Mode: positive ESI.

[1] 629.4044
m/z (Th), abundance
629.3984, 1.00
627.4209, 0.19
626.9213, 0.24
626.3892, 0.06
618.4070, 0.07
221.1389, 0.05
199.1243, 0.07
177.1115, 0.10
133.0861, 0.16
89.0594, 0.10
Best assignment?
Low-mass fragments fit 133.0861 C6H13O3+, 89.0594 C4H9O2+. Eluted at 6.2 min.

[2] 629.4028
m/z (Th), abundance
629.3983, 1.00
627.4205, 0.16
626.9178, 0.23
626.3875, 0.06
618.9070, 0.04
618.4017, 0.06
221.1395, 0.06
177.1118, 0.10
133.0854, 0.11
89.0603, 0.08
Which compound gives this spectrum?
Unknown. Eluted at 6.2 min.

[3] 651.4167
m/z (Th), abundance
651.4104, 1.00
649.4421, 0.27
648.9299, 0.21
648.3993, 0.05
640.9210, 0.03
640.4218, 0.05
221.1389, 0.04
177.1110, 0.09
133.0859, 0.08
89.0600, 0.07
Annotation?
Low-mass fragments fit 133.0859 C6H13O3+, 89.0600 C4H9O2+. Eluted at 6.2 min.

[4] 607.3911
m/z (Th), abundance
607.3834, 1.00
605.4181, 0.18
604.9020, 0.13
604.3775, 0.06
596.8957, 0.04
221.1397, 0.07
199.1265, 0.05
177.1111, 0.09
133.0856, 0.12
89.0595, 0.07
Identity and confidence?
Low-mass fragments fit 133.0856 C6H13O3+, 89.0595 C4H9O2+. Eluted at 6.2 min.

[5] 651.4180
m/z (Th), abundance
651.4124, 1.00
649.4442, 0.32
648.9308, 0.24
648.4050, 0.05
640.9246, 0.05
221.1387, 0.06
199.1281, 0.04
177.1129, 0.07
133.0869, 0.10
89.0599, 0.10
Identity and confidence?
Low-mass fragments fit 89.0599 C4H9O2+. Eluted at 6.2 min.

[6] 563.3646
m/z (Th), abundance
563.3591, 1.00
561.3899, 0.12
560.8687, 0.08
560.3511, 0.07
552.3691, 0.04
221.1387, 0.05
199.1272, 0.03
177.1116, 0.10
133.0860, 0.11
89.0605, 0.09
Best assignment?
Low-mass fragments fit 133.0860 C6H13O3+. Eluted at 6.2 min.

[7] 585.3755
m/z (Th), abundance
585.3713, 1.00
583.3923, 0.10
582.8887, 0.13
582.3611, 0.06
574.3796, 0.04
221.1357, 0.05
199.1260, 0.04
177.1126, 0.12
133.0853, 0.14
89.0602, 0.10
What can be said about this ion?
Low-mass fragments fit 89.0602 C4H9O2+. Eluted at 6.2 min.

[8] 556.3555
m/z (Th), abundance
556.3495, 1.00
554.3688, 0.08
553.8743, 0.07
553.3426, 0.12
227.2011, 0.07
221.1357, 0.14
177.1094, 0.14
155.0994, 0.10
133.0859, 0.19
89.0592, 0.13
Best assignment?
Low-mass fragments fit 133.0859 C6H13O3+, 89.0592 C4H9O2+. Eluted at 6.0 min.

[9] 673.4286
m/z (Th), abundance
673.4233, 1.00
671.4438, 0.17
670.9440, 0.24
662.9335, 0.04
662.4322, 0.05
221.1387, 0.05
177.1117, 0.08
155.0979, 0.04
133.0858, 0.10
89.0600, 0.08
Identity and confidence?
Low-mass fragments fit 133.0858 C6H13O3+, 89.0600 C4H9O2+. Eluted at 6.2 min.

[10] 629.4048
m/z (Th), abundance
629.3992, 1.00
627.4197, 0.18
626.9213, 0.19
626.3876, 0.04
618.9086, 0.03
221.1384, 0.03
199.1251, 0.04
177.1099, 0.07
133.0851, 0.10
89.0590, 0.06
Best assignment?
Low-mass fragments fit 89.0590 C4H9O2+. Eluted at 6.2 min.

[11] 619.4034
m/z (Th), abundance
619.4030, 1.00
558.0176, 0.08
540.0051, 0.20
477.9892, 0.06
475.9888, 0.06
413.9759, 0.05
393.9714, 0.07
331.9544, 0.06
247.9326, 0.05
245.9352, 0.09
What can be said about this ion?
Best ion formula, uncertain: C30H60NaO11+. A better scan would help confirm this. Eluted at 6.1 min.

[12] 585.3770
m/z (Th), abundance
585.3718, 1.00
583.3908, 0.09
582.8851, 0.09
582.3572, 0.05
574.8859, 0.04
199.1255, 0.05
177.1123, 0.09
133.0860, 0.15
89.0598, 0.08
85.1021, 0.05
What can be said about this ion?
Best ion formula, uncertain: C33H54NaO7+. A better scan would help confirm this. Eluted at 6.3 min.

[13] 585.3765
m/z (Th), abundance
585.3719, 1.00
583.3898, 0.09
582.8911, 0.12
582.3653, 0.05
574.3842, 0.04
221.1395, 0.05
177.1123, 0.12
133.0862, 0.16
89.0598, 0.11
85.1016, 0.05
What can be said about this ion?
Best ion formula, uncertain: C33H54NaO7+. A better scan would help confirm this. Eluted at 6.2 min.

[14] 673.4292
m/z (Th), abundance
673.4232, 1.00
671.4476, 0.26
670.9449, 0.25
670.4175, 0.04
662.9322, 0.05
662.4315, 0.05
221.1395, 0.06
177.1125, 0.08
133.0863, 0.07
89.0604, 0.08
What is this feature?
Low-mass fragments fit 133.0863 C6H13O3+. Eluted at 6.2 min.

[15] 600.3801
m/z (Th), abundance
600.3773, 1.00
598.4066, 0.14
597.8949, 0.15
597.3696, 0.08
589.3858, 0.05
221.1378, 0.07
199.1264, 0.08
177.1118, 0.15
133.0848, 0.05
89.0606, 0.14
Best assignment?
No annotation. Eluted at 6.0 min.
